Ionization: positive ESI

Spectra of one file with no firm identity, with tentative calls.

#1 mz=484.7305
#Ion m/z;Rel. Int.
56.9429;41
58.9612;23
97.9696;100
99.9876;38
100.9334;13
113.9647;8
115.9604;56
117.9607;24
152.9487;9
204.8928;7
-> Reads as inorganic or metal-containing ion. (p = 0.65)

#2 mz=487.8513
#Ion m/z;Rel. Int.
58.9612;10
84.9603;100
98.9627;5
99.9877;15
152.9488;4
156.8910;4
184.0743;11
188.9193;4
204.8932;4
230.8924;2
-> Reads as inorganic or metal-containing ion. (p = 0.65)

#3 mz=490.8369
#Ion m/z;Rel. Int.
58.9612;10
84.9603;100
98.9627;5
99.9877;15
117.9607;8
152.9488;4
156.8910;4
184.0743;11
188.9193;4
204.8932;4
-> Reads as inorganic or metal-containing ion. (p = 0.65)

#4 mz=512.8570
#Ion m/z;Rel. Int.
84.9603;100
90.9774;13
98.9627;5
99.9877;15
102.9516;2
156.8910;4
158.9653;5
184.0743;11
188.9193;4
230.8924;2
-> Reads as inorganic or metal-containing ion. (p = 0.65)

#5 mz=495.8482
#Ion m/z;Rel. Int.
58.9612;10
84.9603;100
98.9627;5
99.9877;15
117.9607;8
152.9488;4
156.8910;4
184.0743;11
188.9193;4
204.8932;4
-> Reads as inorganic or metal-containing ion. (p = 0.65)

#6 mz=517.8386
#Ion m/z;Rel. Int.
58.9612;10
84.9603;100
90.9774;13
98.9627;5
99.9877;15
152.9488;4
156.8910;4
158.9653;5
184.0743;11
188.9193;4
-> Reads as inorganic or metal-containing ion. (p = 0.65)

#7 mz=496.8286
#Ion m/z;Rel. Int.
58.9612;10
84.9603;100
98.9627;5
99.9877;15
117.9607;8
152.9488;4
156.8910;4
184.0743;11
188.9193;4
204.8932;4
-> Reads as inorganic or metal-containing ion. (p = 0.65)

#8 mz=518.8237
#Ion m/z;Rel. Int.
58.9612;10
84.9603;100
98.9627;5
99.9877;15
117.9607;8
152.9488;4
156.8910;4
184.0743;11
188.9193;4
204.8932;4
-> Reads as inorganic or metal-containing ion. (p = 0.65)

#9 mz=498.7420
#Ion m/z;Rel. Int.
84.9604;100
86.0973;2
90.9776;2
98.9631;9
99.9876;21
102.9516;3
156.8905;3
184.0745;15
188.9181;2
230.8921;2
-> Reads as inorganic or metal-containing ion. (p = 0.65)

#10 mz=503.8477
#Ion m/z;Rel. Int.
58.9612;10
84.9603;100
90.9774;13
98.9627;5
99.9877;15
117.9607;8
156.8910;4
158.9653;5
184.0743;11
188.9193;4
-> Reads as inorganic or metal-containing ion. (p = 0.65)

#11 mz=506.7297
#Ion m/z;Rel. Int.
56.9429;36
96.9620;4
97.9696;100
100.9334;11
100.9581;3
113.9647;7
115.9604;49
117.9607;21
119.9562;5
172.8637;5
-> Reads as inorganic or metal-containing ion. (p = 0.65)

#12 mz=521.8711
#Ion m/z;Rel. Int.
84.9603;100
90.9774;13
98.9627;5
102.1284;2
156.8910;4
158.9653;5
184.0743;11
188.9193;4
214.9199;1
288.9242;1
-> Reads as inorganic or metal-containing ion. (p = 0.65)

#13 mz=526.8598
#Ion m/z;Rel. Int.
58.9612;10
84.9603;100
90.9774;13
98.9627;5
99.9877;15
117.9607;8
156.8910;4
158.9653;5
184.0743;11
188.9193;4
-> Reads as inorganic or metal-containing ion. (p = 0.65)

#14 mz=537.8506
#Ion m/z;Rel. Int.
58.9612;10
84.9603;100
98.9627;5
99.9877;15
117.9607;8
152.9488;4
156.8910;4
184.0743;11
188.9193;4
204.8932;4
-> Reads as inorganic or metal-containing ion. (p = 0.65)

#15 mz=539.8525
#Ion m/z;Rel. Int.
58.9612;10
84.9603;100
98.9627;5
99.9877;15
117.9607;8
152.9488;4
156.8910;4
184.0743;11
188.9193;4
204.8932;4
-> Reads as inorganic or metal-containing ion. (p = 0.65)

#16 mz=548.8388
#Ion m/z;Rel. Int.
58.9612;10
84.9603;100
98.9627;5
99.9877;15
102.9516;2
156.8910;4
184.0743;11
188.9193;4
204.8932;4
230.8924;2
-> Reads as inorganic or metal-containing ion. (p = 0.65)

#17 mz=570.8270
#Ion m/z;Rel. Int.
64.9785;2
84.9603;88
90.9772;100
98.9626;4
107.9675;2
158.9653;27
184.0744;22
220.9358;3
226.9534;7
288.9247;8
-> Reads as inorganic or metal-containing ion. (p = 0.65)

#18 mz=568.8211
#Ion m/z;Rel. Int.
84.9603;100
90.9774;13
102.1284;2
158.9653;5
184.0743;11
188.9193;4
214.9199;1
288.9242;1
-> Reads as inorganic or metal-containing ion. (p = 0.65)

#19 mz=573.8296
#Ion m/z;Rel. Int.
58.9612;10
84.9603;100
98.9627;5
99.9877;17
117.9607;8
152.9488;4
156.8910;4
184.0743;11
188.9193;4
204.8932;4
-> Reads as inorganic or metal-containing ion. (p = 0.65)

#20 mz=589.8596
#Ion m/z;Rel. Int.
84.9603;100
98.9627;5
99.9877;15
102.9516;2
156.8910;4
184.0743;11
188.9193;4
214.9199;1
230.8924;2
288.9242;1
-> Reads as inorganic or metal-containing ion. (p = 0.65)

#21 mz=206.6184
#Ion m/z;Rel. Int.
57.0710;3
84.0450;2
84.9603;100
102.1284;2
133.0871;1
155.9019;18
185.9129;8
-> Reads as inorganic or metal-containing ion. (p = 0.65)

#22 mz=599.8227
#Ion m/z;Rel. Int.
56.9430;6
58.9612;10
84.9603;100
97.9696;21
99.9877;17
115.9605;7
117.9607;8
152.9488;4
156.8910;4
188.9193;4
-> Reads as inorganic or metal-containing ion. (p = 0.65)

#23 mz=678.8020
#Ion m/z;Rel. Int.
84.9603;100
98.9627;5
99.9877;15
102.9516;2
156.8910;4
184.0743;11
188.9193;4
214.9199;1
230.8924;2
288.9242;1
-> Reads as inorganic or metal-containing ion. (p = 0.65)

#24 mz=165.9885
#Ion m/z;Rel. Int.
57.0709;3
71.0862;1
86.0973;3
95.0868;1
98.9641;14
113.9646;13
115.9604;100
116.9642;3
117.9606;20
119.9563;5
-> Reads as inorganic or metal-containing ion. (p = 0.65)

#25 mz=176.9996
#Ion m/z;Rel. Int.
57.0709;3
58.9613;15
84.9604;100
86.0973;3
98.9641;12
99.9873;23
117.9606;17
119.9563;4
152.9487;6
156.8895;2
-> Reads as inorganic or metal-containing ion. (p = 0.65)

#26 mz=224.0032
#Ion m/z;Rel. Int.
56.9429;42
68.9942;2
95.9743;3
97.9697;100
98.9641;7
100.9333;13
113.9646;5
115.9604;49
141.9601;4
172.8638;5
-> Reads as inorganic or metal-containing ion. (p = 0.65)

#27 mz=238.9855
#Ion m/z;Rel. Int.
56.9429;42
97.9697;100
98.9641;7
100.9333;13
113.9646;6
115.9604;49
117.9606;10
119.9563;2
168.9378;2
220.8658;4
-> Reads as inorganic or metal-containing ion. (p = 0.65)

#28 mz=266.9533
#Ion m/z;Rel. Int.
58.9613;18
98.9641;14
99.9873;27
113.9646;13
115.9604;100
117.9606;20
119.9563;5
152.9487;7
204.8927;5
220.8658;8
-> Reads as inorganic or metal-containing ion. (p = 0.65)

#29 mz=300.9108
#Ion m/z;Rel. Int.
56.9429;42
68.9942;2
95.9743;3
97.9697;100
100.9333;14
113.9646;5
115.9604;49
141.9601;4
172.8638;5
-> Reads as inorganic or metal-containing ion. (p = 0.65)

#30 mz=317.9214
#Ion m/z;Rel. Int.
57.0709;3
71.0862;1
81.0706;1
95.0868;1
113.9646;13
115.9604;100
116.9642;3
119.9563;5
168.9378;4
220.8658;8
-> Reads as inorganic or metal-containing ion. (p = 0.65)

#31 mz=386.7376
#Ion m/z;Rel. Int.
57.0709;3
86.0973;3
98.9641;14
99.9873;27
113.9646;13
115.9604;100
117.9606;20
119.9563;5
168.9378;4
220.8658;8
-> Reads as inorganic or metal-containing ion. (p = 0.65)

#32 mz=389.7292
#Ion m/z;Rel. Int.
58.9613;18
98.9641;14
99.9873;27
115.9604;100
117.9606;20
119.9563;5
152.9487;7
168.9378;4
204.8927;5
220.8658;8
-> Reads as inorganic or metal-containing ion. (p = 0.65)

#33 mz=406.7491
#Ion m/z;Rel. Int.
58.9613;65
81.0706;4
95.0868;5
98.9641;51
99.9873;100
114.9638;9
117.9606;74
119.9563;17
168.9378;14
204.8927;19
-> Reads as inorganic or metal-containing ion. (p = 0.65)

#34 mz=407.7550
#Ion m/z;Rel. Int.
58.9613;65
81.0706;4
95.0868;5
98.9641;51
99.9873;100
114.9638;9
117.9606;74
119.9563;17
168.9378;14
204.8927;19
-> Reads as inorganic or metal-containing ion. (p = 0.65)
